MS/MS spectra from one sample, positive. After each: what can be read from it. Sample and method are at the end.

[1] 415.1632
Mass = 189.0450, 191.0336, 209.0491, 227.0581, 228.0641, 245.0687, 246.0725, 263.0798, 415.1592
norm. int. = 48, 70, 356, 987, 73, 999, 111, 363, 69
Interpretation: Tentatively Noscapine, COc1ccc2c(c1OC)C(=O)OC2C1c2c(cc3c(c2OC)OCO3)CCN1C or a related isomer (C22H23NO7, [M+H]+). The selected precursor is its M+1 isotope peak. It comes off at 262 s.

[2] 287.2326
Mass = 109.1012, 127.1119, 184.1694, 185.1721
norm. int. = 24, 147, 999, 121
label = -, C8H15O+ (*C(=O)CCCCCCC), C11H22NO+ (*CCCNC(=O)CCCCCCC), -
Interpretation: Likely carboxymethyl-dimethyl-[3-(octanoylamino)propyl]azanium, CCCCCCCC(=O)NCCC[N+](C)(C)CC(=O)[O-] (C15H30N2O3, [M+H]+). It comes off at 270 s.
Ranked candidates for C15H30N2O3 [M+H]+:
carboxymethyl-dimethyl-[3-(octanoylamino)propyl]azanium, CCCCCCCC(=O)NCCC[N+](C)(C)CC(=O)[O-], p=0.82
other, p=0.18

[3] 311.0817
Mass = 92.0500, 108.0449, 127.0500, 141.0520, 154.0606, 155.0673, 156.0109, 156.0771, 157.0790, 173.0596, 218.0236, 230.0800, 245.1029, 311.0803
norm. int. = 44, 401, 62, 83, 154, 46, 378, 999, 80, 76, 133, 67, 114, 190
label = C6H6N+ (*c1ccc(N)cc1), C6H6NO+, C5H7N2O2+ (loss of C7H8N2O2S), -, C6H8N3O2+ (*Nc1cc(OC)nc(OC)n1), -, C6H6NO2S+ (*S(=O)(=O)c1ccc(N)cc1), C6H10N3O2+ (*Nc1cc(OC)nc(OC)n1), -, -, C6H8N3O4S+ (*S(=O)(=O)Nc1cc(OC)nc(OC)n1), -, C12H13N4O2+ (loss of H2O2S), precursor
Interpretation: Likely Sulfadimethoxine, COc1cc(NS(=O)(=O)c2ccc(N)cc2)nc(OC)n1 (C12H14N4O4S, [M+H]+). Likely class: Benzene and substituted derivatives. It comes off at 289 s.
Ranked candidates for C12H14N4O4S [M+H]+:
Sulfadimethoxine, COc1cc(NS(=O)(=O)c2ccc(N)cc2)nc(OC)n1, p=0.78
sulphamoprine, COc1cc(OC)nc(NS(=O)(=O)c2ccc(N)cc2)n1, p=0.09
Sulfadoxine, COc1ncnc(NS(=O)(=O)c2ccc(N)cc2)c1OC, p=0.05
other, p=0.08

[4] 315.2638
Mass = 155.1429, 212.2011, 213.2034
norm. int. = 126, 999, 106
label = C10H19O+ (loss of C7H16N2O2), C13H26NO+ (loss of C4H9NO2), -
Interpretation: [M+H]+ of C17H34N2O3; best candidate, uncertain: 2-[3-(decanoylamino)propyl-dimethylazaniumyl]acetate, CCCCCCCCCC(=O)NCCC[N+](C)(C)CC(=O)[O-]. It comes off at 327 s.
Ranked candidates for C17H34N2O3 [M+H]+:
2-[3-(decanoylamino)propyl-dimethylazaniumyl]acetate, CCCCCCCCCC(=O)NCCC[N+](C)(C)CC(=O)[O-], p=0.54
other, p=0.46

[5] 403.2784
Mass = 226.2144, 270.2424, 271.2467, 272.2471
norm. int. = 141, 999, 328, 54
label = C14H28NO+ (loss of C6H11NO5), C16H32NO2+ (loss of C4H7NO4), -, -
Interpretation: Tentative composition C20H39N2O6+. It comes off at 363 s.
Ranked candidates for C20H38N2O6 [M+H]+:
CCCCCCCCCCCC(=O)N(CCO)CCN(CC(=O)O)CC(=O)O, p=0.43
other, p=0.57

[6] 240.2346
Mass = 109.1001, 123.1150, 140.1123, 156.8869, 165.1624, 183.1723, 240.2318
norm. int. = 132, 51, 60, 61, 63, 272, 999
label = C8H13+ (loss of C7H17NO), C9H15+ (loss of C6H15NO), -, -, C12H21+ (loss of C3H9NO), C12H23O+ (loss of C3H7N), precursor
Interpretation: Tentative composition C15H30NO+. A better scan would help confirm this. It comes off at 375 s.

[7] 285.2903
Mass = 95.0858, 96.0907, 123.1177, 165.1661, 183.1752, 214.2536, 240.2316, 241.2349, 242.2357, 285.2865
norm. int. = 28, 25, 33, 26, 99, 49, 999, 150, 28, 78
label = -, -, -, -, C12H23O+ (loss of C5H14N2), C14H32N+ (loss of C3H5NO), C15H30NO+ (loss of C2H7N), -, -, precursor
Interpretation: Likely N-[3-(Dimethylamino)propyl]dodecanamide, CCCCCCCCCCCC(=O)NCCCN(C)C or a close isomer (C17H36N2O, [M+H]+). Likely class: Fatty Acyls. It comes off at 379 s.
Ranked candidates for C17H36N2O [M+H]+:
N-[3-(Dimethylamino)propyl]dodecanamide, CCCCCCCCCCCC(=O)NCCCN(C)C, p=0.89
other, p=0.11

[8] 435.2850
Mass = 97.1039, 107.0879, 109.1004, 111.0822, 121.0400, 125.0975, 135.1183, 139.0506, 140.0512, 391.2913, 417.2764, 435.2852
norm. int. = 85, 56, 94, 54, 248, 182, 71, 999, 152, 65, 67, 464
label = -, -, C8H13+, C7H11O+, C6H5N2O+, C8H13O+, C10H15+, C6H7N2O2+, -, C23H39N2O3+ (loss of CO2), C24H37N2O4+ (loss of H2O), precursor
Interpretation: C24H39N2O5+; most likely C24H38N2O5 as [M+H]+. No structure assigned. It comes off at 385 s.

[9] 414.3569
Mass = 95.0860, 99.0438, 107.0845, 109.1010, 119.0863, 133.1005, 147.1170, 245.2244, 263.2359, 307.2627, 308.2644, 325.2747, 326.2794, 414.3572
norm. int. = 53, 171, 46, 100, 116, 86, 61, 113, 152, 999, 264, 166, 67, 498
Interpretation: Tentative composition C24H48NO4+. Much of the strong signal is not assigned to this ion. It comes off at 418 s.

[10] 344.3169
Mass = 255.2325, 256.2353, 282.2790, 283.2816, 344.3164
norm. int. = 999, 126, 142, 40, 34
label = C16H31O2+ (loss of C4H11NO), -, C18H36NO+ (loss of C2H6O2), -, precursor
Interpretation: Tentative composition C20H42NO3+. It comes off at 455 s.

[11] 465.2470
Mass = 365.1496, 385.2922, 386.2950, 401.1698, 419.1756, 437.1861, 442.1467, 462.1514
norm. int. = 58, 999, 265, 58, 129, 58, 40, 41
label = -, C20H42NaO5+ (loss of SO3), -, -, -, -, -, -
Interpretation: Tentatively CCCCCCCCCCCCOCCOCCOCCOCCOS(=O)(=O)O or a related isomer (C20H42O8S, [M+Na]+). It comes off at 478 s.
Ranked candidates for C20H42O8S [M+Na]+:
CCCCCCCCCCCCOCCOCCOCCOCCOS(=O)(=O)O, p=0.66
other, p=0.34

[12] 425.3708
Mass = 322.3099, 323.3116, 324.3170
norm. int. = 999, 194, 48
label = C21H40NO+ (loss of C4H9NO2), -, -
Interpretation: Tentatively CCCCCCCCC=CCCCCCCCC(=O)NCCC[N+](C)(C)CC(=O)[O-] or a related isomer (C25H48N2O3, [M+H]+). It comes off at 480 s.
Ranked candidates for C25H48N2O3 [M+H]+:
CCCCCCCCC=CCCCCCCCC(=O)NCCC[N+](C)(C)CC(=O)[O-], p=0.69
other, p=0.31

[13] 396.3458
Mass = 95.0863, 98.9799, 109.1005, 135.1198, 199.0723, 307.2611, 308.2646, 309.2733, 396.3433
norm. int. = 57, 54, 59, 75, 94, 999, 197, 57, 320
label = C7H11+, -, C8H13+, -, -, C20H35O2+ (loss of C4H11NO), -, -, precursor
Interpretation: Tentative composition C24H46NO3+. It comes off at 481 s.
Ranked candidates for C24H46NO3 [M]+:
CCCCCC=CCC=CCCCCCCCC(=O)OCC[N+](C)(C)CCO (in silico), p=0.16
other, p=0.84

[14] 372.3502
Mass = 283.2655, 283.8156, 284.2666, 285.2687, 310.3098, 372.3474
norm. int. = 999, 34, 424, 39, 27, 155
label = C18H35O2+ (loss of C4H11NO), -, -, -, -, precursor
Interpretation: Tentatively 2-hexadecanoyloxyethyl-(2-hydroxyethyl)-dimethylazanium, CCCCCCCCCCCCCCCC(=O)OCC[N+](C)(C)CCO or a related isomer (C22H46NO3, [M]+). It comes off at 498 s.
Ranked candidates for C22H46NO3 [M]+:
2-hexadecanoyloxyethyl-(2-hydroxyethyl)-dimethylazanium, CCCCCCCCCCCCCCCC(=O)OCC[N+](C)(C)CCO, p=0.63
other, p=0.37

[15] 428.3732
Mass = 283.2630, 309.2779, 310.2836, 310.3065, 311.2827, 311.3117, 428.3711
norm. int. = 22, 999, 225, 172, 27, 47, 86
label = -, C20H37O2+ (loss of C5H13NO2), -, -, -, -, precursor
Interpretation: Tentatively CCCCCCCCC=CCCCCCCCC(=O)OCC[N+](C)(CCO)CCO or a related isomer (C25H50NO4, [M]+). It comes off at 501 s.
Ranked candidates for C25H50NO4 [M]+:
CCCCCCCCC=CCCCCCCCC(=O)OCC[N+](C)(CCO)CCO, p=0.58
other, p=0.42

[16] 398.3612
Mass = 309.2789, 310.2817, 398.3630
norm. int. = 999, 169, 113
label = C20H37O2+ (loss of C4H11NO), -, precursor
Interpretation: Tentatively CCCCCCCCC=CCCCCCCCC(=O)OCC[N+](C)(C)CCO or a related isomer (C24H48NO3, [M]+). Likely class: Fatty Acyls. It comes off at 508 s.
Ranked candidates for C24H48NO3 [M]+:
CCCCCCCCC=CCCCCCCCC(=O)OCC[N+](C)(C)CCO, p=0.58
other, p=0.42

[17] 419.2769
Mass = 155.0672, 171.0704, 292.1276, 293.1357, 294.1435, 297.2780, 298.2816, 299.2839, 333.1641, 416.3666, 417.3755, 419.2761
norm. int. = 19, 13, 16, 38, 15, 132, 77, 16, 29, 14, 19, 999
label = C6H12NaO3+, -, -, C14H22NaO5+ (loss of C9H18), -, C19H37O2+ (loss of C4H3NaO3), -, -, C17H26NaO5+ (loss of C6H14), -, -, precursor
Interpretation: Tentative composition C23H40NaO5+. Another ion of the same compound would help confirm this. It comes off at 510 s.

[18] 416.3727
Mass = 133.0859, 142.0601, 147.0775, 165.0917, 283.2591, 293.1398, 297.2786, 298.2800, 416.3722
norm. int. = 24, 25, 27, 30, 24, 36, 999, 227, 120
label = -, -, -, -, -, -, C19H37O2+ (loss of C5H13NO2), -, precursor
Interpretation: Tentative composition C24H50NO4+. It comes off at 510 s.
Ranked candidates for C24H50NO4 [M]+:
CCCCCCCCCCCCCCCCC(=O)OCC[N+](C)(CCO)CCO (in silico), p=0.11
other, p=0.89

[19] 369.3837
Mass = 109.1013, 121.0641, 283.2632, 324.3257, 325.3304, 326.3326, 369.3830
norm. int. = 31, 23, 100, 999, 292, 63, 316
label = -, -, -, C21H42NO+ (loss of C2H7N), -, -, precursor
Interpretation: Likely Stearamidopropyl dimethylamine, CCCCCCCCCCCCCCCCCC(=O)NCCCN(C)C or a close isomer (C23H48N2O, [M+H]+). Likely class: Fatty Acyls. It comes off at 516 s.
Ranked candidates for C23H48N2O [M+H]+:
Stearamidopropyl dimethylamine, CCCCCCCCCCCCCCCCCC(=O)NCCCN(C)C, p=0.80
other, p=0.20

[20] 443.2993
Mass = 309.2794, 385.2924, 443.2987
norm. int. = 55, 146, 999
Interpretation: C22H44NaO7+; most likely C22H44O7 as [M+Na]+. No structure assigned. A better scan would help confirm this. It comes off at 524 s.
Ranked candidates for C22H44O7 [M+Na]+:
3,6,9,12,15-Pentaoxaheptacosanoicacid, CCCCCCCCCCCCOCCOCCOCCOCCOCC(=O)O, p=0.37
other, p=0.63

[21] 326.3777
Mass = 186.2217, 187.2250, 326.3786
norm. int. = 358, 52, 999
label = C12H28N+ (loss of C10H20), -, precursor
Interpretation: [M]+ of C22H48N: Didecyl-dimethylammonium, CCCCCCCCCC[N+](C)(C)CCCCCCCCCC, or an isomer much like it. It comes off at 526 s.
Ranked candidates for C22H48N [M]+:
Didecyl-dimethylammonium, CCCCCCCCCC[N+](C)(C)CCCCCCCCCC, p=0.96
other, p=0.04

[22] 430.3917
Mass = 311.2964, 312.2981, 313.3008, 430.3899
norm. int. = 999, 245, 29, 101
label = C20H39O2+ (loss of C5H13NO2), -, -, precursor
Interpretation: Tentatively bis(2-hydroxyethyl)-methyl-(2-octadecanoyloxyethyl)azanium, CCCCCCCCCCCCCCCCCC(=O)OCC[N+](C)(CCO)CCO or a related isomer (C25H52NO4, [M]+). It comes off at 529 s.
Ranked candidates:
bis(2-hydroxyethyl)-methyl-(2-octadecanoyloxyethyl)azanium, CCCCCCCCCCCCCCCCCC(=O)OCC[N+](C)(CCO)CCO as [M]+, p=0.62
2-(2-prop-2-enoxyethoxy)ethyl octadecanoate, C=CCOCCOCCOC(=O)CCCCCCCCCCCCCCCCC as [M+NH4]+, p=0.04
2-[2-[2-(methylamino)ethoxy]ethoxy]ethyl octadecanoate, CCCCCCCCCCCCCCCCCC(=O)OCCOCCOCCNC as [M+H]+, p=0.03
other, p=0.31

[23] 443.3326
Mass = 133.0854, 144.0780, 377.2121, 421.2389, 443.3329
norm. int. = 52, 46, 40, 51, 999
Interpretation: C23H48NaO6+; most likely C23H48O6 as [M+Na]+. No structure assigned. Likely class: Organooxygen compounds. Another ion of the same compound would help confirm this. It comes off at 534 s.

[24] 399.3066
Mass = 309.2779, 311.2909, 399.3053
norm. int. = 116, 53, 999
label = -, C20H39O2+ (loss of CH5NaO3), precursor
Interpretation: Tentatively 2-[2-[2-(2-tridecan-7-yloxyethoxy)ethoxy]ethoxy]ethanol, CCCCCCC(CCCCCC)OCCOCCOCCOCCO or a related isomer (C21H44O5, [M+Na]+). Likely class: Organooxygen compounds. Another ion of the same compound would help confirm this. It comes off at 535 s.

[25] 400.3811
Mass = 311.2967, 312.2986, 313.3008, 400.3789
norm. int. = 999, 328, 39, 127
label = C20H39O2+ (loss of C4H11NO), -, -, precursor
Interpretation: Tentatively 2-hydroxyethyl-dimethyl-(2-octadecanoyloxyethyl)azanium, CCCCCCCCCCCCCCCCCC(=O)OCC[N+](C)(C)CCO or a related isomer (C24H50NO3, [M]+). It comes off at 539 s.
Ranked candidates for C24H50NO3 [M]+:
2-hydroxyethyl-dimethyl-(2-octadecanoyloxyethyl)azanium, CCCCCCCCCCCCCCCCCC(=O)OCC[N+](C)(C)CCO, p=0.59
other, p=0.41

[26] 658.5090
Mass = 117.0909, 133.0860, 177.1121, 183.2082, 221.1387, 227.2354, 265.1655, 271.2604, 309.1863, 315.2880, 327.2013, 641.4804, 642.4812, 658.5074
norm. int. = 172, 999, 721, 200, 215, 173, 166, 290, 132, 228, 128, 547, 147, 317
label = C6H13O2+, C6H13O3+, C8H17O4+, -, C10H21O5+, C15H31O+, C12H25O6+, C17H35O2+, C21H25O2+, C19H39O3+, C14H31O8+, C33H69O11+ (loss of NH3), -, precursor
Interpretation: Tentatively C13-Alcohol-10-ethoxylate, CCCCCCCCCCCCCOCCOCCOCCOCCOCCOCCOCCOCCOCCOCCO or a related isomer (C33H68O11, [M+NH4]+). Likely class: Organooxygen compounds. It comes off at 542 s.
Ranked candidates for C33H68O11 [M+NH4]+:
C13-Alcohol-10-ethoxylate, CCCCCCCCCCCCCOCCOCCOCCOCCOCCOCCOCCOCCOCCOCCO, p=0.41
CC(C)CCCCCCCCCCOCCOCCOCCOCCOCCOCCOCCOCCOCCOCCO, p=0.04
other, p=0.55

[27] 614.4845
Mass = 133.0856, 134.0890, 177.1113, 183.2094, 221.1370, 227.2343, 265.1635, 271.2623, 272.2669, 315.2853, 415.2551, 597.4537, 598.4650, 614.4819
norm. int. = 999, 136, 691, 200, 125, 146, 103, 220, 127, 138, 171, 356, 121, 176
label = C6H13O3+, -, C8H17O4+, C13H27+, C10H21O5+, C15H31O+, C12H25O6+, C17H35O2+, -, -, C18H39O10+ (loss of C13H29N), C31H65O10+ (loss of NH3), -, precursor
Interpretation: Tentatively CCCCCCCCCCCCCOCCOCCOCCOCCOCCOCCOCCOCCOCCO or a related isomer (C31H64O10, [M+NH4]+). It comes off at 544 s.
Ranked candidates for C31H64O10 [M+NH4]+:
CCCCCCCCCCCCCOCCOCCOCCOCCOCCOCCOCCOCCOCCO, p=0.37
CC(C)CCCCCCCCCCOCCOCCOCCOCCOCCOCCOCCOCCOCCO, p=0.06
CCCCCCCCCCC(C)COCCOCCOCCOCCOCCOCCOCCOCCOCCO, p=0.04
other, p=0.53

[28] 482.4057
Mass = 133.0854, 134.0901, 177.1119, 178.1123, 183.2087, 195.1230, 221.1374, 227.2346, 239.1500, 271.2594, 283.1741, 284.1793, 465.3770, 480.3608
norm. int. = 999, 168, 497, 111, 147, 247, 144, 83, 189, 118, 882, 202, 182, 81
label = -, -, -, -, C13H27+, C8H19O5+, -, C15H31O+, C10H23O6+, -, C12H27O7+ (loss of C13H29N), -, C25H53O7+ (loss of NH3), -
Interpretation: C25H56NO7+; most likely C25H52O7 as [M+NH4]+. No structure assigned. Likely class: Organooxygen compounds. It comes off at 551 s.
Ranked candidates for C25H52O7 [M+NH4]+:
CCCCCCCCCCCCCOCCOCCOCCOCCOCCOCCO, p=0.24
CCCCCCCCCCCC(C)OCCOCCOCCOCCOCCOCCO (in silico), p=0.08
other, p=0.68

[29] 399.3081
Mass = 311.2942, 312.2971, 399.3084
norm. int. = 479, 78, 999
label = C20H39O2+ (loss of CH5NaO3), -, precursor
Interpretation: Tentatively 2-[2-[2-(2-tridecan-7-yloxyethoxy)ethoxy]ethoxy]ethanol, CCCCCCC(CCCCCC)OCCOCCOCCOCCO or a related isomer (C21H44O5, [M+Na]+). Likely class: Organooxygen compounds. Another ion of the same compound would help confirm this. It comes off at 552 s.

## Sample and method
Organism listed for the study: Homo sapiens
Acquired on: maXis
Material: child mattress dust
Health: no asthma
Dataset: Mattress Dust
Accession: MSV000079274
